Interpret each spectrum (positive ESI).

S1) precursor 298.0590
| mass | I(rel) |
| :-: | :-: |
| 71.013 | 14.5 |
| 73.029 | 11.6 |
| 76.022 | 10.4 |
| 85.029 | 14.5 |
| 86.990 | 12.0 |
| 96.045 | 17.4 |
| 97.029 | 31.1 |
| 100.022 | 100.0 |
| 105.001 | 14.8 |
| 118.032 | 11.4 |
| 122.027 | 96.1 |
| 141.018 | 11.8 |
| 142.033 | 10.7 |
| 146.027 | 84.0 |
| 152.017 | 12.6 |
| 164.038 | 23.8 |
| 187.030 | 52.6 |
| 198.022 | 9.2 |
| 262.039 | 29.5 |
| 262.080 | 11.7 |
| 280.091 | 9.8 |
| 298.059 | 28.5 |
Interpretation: Ion formula probably C9H16NO8S+. RT = 95 s.
Annotated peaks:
71.013 C3H3O2+
73.029 C3H5O2+
76.022 C2H6NS+
85.029 C4H5O2+
86.990 C3H3OS+
96.045 C5H6NO+
97.029 C5H5O2+
100.022 C4H6NS+ (C5H10O8 lost)
105.001 C3H5O2S+ (C6H11NO6 lost)
118.032 C4H8NOS+ (C5H8O7 lost)
122.027 C3H8NO2S+ (C6H8O6 lost)
141.018 C6H5O4+ (C3H11NO4S lost)
142.033 C6H8NOS+ (C3H8O7 lost)
146.027 C5H8NO2S+ (C4H8O6 lost)
152.017 C7H6NOS+ (C2H10O7 lost)
164.038 C5H10NO3S+ (C4H6O5 lost)
187.030 C7H9NO3S+•
198.022 C8H8NO3S+ (CH8O5 lost)
262.039 C9H12NO6S+ (2 H2O lost)
298.059 C9H16NO8S+ (precursor)
Candidates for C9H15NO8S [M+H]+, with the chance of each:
O=C(O)C(CS)NC1OC(C(=O)O)C(O)C(O)C1O (in silico): 0.08
O=C(O)C(CS)NC(=O)C1OC(O)C(O)C(O)C1O (in silico): 0.03
not listed: 0.89

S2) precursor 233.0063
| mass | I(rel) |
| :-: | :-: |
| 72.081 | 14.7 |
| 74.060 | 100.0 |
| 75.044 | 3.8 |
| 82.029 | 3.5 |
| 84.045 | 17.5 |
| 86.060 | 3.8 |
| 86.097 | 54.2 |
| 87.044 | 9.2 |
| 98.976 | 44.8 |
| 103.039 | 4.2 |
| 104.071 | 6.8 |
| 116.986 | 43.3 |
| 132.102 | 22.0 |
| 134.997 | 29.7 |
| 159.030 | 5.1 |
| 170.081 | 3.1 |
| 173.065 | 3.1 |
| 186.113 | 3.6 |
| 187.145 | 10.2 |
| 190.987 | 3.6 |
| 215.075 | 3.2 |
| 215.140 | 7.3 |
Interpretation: Low-mass fragments fit 84.045 C4H6NO+. No formula scored well. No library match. RT = 95 s

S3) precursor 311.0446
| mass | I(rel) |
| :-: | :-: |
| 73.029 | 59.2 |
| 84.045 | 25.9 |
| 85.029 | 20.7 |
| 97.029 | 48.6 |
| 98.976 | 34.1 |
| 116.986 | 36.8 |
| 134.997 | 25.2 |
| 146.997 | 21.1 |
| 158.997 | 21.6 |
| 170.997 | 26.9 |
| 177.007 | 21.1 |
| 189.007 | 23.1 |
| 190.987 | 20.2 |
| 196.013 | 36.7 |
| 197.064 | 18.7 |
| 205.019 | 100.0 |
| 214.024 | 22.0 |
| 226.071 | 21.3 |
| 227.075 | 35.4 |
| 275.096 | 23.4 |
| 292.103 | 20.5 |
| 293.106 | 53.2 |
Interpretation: Probably not a sample metabolite as such: calcium adduct ion, CaC13H14NO4Na+. RT = 96 s

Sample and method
Species named by the depositors: Solanum lycopersicum
Acquired on: Q Exactive
Run details: extract: methanol-water (1:1); method: Scherzo column, positive ESI, Q Exactive
Title: Tomato Endophyte Positive Mode
Keywords: Tomato, Endophyte
Accession: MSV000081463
